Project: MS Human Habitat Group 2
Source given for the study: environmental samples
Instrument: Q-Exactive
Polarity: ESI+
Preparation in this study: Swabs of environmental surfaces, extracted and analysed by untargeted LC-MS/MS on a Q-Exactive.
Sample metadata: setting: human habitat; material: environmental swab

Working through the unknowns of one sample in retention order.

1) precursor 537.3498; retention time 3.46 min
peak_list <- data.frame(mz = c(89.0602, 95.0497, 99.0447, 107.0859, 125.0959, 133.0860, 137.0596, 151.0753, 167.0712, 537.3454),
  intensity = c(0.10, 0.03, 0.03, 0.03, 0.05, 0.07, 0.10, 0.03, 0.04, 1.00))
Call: Low-mass fragments fit 167.0712 C9H11O3+, 133.0860 C6H13O3+, 107.0859 C8H11+, 99.0447 C5H7O2+, 95.0497 C6H7O+, 89.0602 C4H9O2+. Commonly read as 133.0860 (polyethylene glycol unit), 89.0602 (polyethylene glycol unit), though other structures fit.

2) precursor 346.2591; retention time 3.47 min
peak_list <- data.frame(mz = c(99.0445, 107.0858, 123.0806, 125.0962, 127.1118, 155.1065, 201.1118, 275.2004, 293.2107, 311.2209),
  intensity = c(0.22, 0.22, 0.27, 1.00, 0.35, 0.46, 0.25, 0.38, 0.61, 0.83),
  assignment = c("C5H7O2+", "C8H11+", NA, NA, "C8H15O+", "C9H15O2+", "C10H17O4+", "C18H27O2+ (loss of H9NO3)", "C18H29O3+ (loss of 2 H2O + NH3)", "C18H31O4+ (loss of H2O + NH3)"))
Call: Ion C18H36NO5+, likely [M+NH4]+ of C18H32O5; structure open. (p = 0.89)

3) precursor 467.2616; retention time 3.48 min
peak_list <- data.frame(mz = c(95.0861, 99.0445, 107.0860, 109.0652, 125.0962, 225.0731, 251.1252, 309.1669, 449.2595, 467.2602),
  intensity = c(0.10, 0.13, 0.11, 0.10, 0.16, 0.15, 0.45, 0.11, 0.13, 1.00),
  assignment = c("C7H11+", "C5H7O2+", "C8H11+", "C7H9O+", NA, "C9H14NaO5+", "C12H20NaO4+", "C15H26NaO5+", NA, "C23H40NaO8+ (precursor)"))
Call: Ion C23H40NaO8+, likely [M+Na]+ of C23H40O8; structure open. A better scan would help confirm this. (p = 0.89)

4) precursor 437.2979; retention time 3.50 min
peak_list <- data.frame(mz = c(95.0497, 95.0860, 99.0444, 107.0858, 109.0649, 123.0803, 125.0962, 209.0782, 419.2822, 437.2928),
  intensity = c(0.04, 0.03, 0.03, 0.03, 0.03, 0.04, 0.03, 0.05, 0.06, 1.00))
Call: Low-mass fragments fit 109.0649 C7H9O+, 107.0858 C8H11+, 99.0444 C5H7O2+, 95.0860 C7H11+, 95.0497 C6H7O+.

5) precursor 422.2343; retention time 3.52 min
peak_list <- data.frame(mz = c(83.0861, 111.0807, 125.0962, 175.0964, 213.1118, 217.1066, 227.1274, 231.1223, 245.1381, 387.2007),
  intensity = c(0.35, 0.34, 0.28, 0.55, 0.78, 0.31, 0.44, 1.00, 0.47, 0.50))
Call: Low-mass fragments fit 111.0807 C7H11O+, 83.0861 C6H11+.

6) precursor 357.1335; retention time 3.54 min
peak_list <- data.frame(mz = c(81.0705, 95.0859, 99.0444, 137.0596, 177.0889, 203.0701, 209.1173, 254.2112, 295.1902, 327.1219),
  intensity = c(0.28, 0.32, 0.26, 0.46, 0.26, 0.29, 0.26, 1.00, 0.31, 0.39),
  assignment = c("C6H9+", "C7H11+", "C5H7O2+", "C8H9O2+", NA, "C12H11O3+", "C12H17O3+", NA, NA, "C19H19O5+ (loss of CH2O)"))
Call: Ion formula C20H21O6+; adduct and structure open. A better scan would help confirm this. (p = 0.91)

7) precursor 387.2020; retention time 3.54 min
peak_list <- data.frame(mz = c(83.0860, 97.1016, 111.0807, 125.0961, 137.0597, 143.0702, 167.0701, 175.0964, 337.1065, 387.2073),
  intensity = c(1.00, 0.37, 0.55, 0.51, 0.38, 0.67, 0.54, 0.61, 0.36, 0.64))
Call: Candidate ion formulas, none certain: C19H31O8+ 0.71. Assuming C19H31O8+: fragments: 175.0964 C8H15O4+, 167.0701 C9H11O3+, 143.0702 C7H11O3+, 137.0597 C8H9O2+, 111.0807 C7H11O+, 97.1016 C7H13+, 83.0860 C6H11+.

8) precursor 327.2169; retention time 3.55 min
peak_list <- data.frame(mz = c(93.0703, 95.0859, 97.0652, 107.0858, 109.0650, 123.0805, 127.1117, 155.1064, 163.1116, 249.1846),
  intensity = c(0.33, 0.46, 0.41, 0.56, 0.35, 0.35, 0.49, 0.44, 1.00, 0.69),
  assignment = c("C7H9+", "C7H11+", "C6H9O+", "C8H11+", "C7H9O+", NA, "C8H15O+", "C9H15O2+", "C11H15O+", "C16H25O2+ (loss of C2H6O3)"))
Call: Ion C18H31O5+, likely [M+H]+ of C18H30O5; structure open. (p = 0.84)

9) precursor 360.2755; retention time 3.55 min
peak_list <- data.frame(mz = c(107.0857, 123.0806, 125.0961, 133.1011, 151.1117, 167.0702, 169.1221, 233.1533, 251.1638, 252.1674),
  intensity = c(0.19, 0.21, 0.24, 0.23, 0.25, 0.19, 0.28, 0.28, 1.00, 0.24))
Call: Low-mass fragments fit 133.1011 C10H13+, 107.0857 C8H11+. Candidate ion formulas, none certain: C19H38NO5+ 0.35. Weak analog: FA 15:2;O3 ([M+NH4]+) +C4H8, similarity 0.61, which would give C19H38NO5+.

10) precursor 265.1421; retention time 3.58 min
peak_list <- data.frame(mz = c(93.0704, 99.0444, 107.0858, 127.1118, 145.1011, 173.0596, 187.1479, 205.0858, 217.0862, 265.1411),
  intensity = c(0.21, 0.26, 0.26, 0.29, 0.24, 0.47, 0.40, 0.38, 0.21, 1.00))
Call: Low-mass fragments fit 145.1011 C11H13+, 127.1118 C8H15O+, 107.0858 C8H11+, 99.0444 C5H7O2+, 93.0704 C7H9+.

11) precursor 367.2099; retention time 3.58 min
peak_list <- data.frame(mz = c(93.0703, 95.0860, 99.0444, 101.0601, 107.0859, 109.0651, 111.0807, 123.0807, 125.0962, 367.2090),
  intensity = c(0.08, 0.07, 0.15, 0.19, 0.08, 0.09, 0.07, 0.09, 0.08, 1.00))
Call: Candidate ion formulas, none certain: C20H31O6+ 0.76. Assuming C20H31O6+: peaks explained: 111.0807 C7H11O+, 109.0651 C7H9O+, 107.0859 C8H11+, 101.0601 C5H9O2+, 99.0444 C5H7O2+, 95.0860 C7H11+, 93.0703 C7H9+. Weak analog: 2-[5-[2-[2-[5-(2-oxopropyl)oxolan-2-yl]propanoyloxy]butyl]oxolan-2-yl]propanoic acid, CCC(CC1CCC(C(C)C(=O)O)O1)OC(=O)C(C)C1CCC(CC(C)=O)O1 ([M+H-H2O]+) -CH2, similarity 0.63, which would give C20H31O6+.

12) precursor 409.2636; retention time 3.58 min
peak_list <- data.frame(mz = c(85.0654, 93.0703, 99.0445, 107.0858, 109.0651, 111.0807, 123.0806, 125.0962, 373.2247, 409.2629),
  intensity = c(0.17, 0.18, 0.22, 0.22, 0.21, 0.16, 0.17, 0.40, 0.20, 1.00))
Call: Low-mass fragments fit 111.0807 C7H11O+, 109.0651 C7H9O+, 107.0858 C8H11+, 99.0445 C5H7O2+, 93.0703 C7H9+, 85.0654 C5H9O+.

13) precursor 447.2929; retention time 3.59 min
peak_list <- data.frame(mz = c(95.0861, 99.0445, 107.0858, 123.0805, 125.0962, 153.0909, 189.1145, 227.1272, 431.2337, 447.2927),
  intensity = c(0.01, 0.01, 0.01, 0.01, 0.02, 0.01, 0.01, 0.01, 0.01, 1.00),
  assignment = c("C7H11+", "C5H7O2+", "C8H11+", NA, NA, "C9H13O2+", NA, "C12H19O4+", NA, "C21H44NaO8+ (precursor)"))
Call: [M+Na]+ of C21H44O8; a weak lead is PPG (7), CC(O)COC(C)COC(C)COC(C)COC(C)COC(C)COC(C)CO or something close to it. Another ion of the same compound would help confirm this. (p = 0.66)

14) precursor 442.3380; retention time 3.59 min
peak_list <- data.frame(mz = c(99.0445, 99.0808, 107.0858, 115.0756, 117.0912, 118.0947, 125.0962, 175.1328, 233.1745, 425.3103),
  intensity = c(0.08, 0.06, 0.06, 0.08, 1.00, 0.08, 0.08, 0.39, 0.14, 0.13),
  assignment = c("C5H7O2+", "C6H11O+", "C8H11+", "C6H11O2+", "C6H13O2+", NA, NA, "C9H19O3+", "C12H25O4+", "C21H45O8+ (loss of NH3)"))
Call: Likely PPG (7), CC(O)COC(C)COC(C)COC(C)COC(C)COC(C)COC(C)CO or a close isomer (C21H44O8, [M+NH4]+). (p = 0.81).
Possible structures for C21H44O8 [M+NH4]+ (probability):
PPG (7), CC(O)COC(C)COC(C)COC(C)COC(C)COC(C)COC(C)CO: 0.44
OCCCOCCCOCCCOCCCOCCCOCCCOCCCO: 0.10
CC(O)COCC(C)OCC(C)OCC(C)OCC(C)OCC(C)OCC(C)O: 0.07
none of these: 0.39

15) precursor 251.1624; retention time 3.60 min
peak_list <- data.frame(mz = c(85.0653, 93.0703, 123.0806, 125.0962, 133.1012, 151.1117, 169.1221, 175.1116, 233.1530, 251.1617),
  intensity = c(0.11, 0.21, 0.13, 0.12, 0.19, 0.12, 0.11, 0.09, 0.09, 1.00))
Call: Mass differences fit H2O to 233.1530. Low-mass fragments fit 133.1012 C10H13+, 85.0653 C5H9O+.

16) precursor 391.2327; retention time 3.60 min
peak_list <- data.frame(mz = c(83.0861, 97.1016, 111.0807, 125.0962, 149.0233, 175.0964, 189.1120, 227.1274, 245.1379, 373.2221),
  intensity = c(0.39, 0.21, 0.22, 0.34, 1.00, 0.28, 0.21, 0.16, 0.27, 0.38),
  assignment = c("C6H11+", "C7H13+", "C7H11O+", NA, "C8H5O3+", "C8H15O4+", "C9H17O4+", "C12H19O4+", "C12H21O5+", "C19H33O7+ (loss of H2O)"))
Call: Tentative composition C19H35O8+.

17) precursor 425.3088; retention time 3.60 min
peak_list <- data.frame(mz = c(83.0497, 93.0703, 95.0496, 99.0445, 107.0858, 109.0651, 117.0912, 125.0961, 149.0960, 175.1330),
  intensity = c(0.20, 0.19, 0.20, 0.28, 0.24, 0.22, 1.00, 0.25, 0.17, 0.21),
  assignment = c("C5H7O+", "C7H9+", "C6H7O+", "C5H7O2+", "C8H11+", "C7H9O+", "C6H13O2+", NA, "C10H13O+", "C9H19O3+"))
Call: Tentative composition C21H45O8+. Another ion of the same compound would help confirm this. (p = 0.62)

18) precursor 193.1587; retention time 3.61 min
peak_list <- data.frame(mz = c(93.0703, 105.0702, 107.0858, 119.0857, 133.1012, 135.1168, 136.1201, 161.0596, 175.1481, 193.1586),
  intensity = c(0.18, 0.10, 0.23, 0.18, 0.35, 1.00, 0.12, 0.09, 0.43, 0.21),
  assignment = c("C7H9+", "C8H9+ (loss of C5H12O)", "C8H11+ (loss of C5H10O)", "C9H11+ (loss of C4H10O)", "C10H13+ (loss of C3H8O)", "C10H15+ (loss of C3H6O)", NA, NA, "C13H19+ (loss of H2O)", "C13H21O+ (precursor)"))
Call: Ion C13H21O+, likely [M+H]+ of C13H20O; structure open. (p = 0.80).
Possible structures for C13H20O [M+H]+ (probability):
Ionone, CC(=O)C=CC1C(C)=CCCC1(C)C: 0.10
1-(3-methyl-6-prop-1-en-2-ylcyclohex-2-en-1-yl)propan-2-one, C=C(C)C1CCC(C)=CC1CC(C)=O: 0.05
pseudoionone, CC(=O)C=CC=C(C)CCC=C(C)C: 0.04
none of these: 0.81

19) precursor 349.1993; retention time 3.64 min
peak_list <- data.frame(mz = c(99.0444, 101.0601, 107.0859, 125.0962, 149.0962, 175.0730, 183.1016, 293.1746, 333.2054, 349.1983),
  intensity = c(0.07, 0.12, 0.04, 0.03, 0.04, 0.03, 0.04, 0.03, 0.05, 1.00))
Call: Low-mass fragments fit 149.0962 C10H13O+, 107.0859 C8H11+, 101.0601 C5H9O2+, 99.0444 C5H7O2+. Candidate ion formulas, none certain: C20H29O5+ 0.21.

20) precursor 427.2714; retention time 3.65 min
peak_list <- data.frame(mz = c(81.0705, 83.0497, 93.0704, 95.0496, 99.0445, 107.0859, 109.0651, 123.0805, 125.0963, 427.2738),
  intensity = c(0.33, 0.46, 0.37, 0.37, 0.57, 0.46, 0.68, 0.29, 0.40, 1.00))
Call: Low-mass fragments fit 109.0651 C7H9O+, 107.0859 C8H11+, 99.0445 C5H7O2+, 95.0496 C6H7O+, 93.0704 C7H9+, 83.0497 C5H7O+, 81.0705 C6H9+. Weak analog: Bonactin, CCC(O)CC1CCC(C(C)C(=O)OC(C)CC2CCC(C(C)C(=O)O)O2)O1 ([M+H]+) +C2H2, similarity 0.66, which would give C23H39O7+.

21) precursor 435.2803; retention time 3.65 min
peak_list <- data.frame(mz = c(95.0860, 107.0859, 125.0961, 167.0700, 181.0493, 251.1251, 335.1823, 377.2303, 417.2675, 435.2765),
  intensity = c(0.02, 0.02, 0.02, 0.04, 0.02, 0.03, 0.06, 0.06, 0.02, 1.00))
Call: Low-mass fragments fit 107.0859 C8H11+, 95.0860 C7H11+. Candidate ion formulas, none certain: C19H39N4O7+ 0.19.

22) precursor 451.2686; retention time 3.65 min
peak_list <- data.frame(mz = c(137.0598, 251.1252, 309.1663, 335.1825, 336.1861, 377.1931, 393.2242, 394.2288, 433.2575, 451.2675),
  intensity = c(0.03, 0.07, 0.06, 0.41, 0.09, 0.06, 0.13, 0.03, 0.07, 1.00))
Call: Mass differences fit H2O to 433.2575. Candidate ion formulas, none certain: C23H40NaO7+ 0.20.

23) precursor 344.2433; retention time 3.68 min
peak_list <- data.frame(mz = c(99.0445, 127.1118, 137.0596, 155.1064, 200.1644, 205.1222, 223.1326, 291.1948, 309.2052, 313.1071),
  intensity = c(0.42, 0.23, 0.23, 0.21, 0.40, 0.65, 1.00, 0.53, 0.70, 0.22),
  assignment = c("C5H7O2+", "C8H15O+", "C8H9O2+", "C9H15O2+", "C11H22NO2+", NA, NA, "C18H27O3+ (loss of 2 H2O + NH3)", "C18H29O4+ (loss of H2O + NH3)", NA))
Call: Ion formula C18H34NO5+; adduct and structure open. (p = 0.96)

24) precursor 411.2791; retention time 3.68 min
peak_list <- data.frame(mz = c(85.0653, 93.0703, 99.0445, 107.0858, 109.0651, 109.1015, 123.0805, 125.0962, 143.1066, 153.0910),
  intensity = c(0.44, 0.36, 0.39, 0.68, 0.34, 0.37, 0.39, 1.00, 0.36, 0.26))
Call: Low-mass fragments fit 109.1015 C8H13+, 109.0651 C7H9O+, 107.0858 C8H11+, 99.0445 C5H7O2+, 93.0703 C7H9+, 85.0653 C5H9O+.

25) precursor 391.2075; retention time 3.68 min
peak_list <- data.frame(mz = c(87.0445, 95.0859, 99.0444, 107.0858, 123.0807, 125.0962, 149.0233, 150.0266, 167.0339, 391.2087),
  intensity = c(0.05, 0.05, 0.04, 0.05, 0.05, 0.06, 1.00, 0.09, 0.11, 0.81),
  assignment = c("C4H7O2+", "C7H11+", "C5H7O2+", "C8H11+", NA, NA, "C8H5O3+", NA, "C8H7O4+", "C20H32NaO6+ (precursor)"))
Call: Tentative composition C20H32NaO6+. A better scan would help confirm this. (p = 0.66)

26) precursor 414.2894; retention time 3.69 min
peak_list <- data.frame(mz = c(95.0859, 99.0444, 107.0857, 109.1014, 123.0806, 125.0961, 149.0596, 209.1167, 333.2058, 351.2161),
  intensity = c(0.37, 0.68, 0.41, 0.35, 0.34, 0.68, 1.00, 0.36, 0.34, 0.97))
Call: Low-mass fragments fit 109.1014 C8H13+, 107.0857 C8H11+, 99.0444 C5H7O2+, 95.0859 C7H11+.

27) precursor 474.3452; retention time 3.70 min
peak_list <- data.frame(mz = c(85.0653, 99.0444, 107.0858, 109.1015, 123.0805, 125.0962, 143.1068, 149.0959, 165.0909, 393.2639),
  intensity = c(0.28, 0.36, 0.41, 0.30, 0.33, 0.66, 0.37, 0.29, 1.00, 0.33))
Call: Low-mass fragments fit 143.1068 C8H15O2+, 109.1015 C8H13+, 107.0858 C8H11+, 99.0444 C5H7O2+, 85.0653 C5H9O+.

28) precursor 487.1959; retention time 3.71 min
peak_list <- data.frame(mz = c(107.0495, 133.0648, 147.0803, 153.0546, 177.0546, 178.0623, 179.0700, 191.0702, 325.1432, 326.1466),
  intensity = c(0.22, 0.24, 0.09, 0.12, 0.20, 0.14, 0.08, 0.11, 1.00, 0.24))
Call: Mass differences fit C6H10O5 to 325.1432. Low-mass fragments fit 107.0495 C7H7O+.

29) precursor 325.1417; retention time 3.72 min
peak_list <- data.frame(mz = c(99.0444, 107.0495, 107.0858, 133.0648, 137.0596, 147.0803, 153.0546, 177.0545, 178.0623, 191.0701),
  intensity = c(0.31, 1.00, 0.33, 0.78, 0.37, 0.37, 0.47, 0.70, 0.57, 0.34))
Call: Low-mass fragments fit 107.0858 C8H11+, 107.0495 C7H7O+, 99.0444 C5H7O2+. Candidate ion formulas, none certain: C13H26O7P+ 0.38; C20H21O4+ 0.28.

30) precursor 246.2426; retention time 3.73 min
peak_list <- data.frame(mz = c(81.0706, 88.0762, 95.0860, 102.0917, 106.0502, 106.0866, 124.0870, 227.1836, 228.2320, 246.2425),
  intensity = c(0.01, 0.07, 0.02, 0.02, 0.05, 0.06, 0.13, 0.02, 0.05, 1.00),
  assignment = c("C6H9+", NA, "C7H11+", NA, NA, NA, NA, NA, "C14H30NO+ (loss of H2O)", "C14H32NO2+ (precursor)"))
Call: Ion formula C14H32NO2+; adduct and structure open. (p = 0.97)

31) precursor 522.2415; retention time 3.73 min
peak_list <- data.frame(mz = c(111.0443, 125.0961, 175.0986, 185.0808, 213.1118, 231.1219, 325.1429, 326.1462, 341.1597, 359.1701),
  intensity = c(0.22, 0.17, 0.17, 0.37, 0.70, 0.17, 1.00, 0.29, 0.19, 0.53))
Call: Low-mass fragments fit 111.0443 C6H7O2+.

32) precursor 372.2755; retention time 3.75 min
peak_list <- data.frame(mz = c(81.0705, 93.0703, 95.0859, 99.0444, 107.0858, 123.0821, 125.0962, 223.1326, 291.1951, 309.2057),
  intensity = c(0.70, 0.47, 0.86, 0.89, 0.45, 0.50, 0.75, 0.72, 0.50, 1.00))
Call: Candidate ion formulas, none certain: C20H38NO5+ 0.51. Assuming C20H38NO5+: fragment formulas: 309.2057 C18H29O4+, 291.1951 C18H27O3+, 107.0858 C8H11+, 99.0444 C5H7O2+, 95.0859 C7H11+, 93.0703 C7H9+, 81.0705 C6H9+.

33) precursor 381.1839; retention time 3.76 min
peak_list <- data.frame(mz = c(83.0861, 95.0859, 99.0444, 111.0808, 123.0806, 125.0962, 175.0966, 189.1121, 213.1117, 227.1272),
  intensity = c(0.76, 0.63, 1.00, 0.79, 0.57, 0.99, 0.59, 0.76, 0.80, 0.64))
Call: Low-mass fragments fit 111.0808 C7H11O+, 99.0444 C5H7O2+, 95.0859 C7H11+, 83.0861 C6H11+. Candidate ion formulas, none certain: C19H29N2O4S+ 0.25.

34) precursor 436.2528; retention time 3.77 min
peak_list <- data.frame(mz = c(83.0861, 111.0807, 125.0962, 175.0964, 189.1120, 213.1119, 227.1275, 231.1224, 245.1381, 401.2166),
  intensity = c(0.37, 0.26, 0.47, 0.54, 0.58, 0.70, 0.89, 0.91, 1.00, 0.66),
  assignment = c("C6H11+", "C7H11O+", NA, "C8H15O4+", "C9H17O4+", "C11H17O4+", "C12H19O4+", "C11H19O5+", "C12H21O5+", "C20H33O8+ (loss of H2O + NH3)"))
Call: Tentative composition C20H38NO9+.
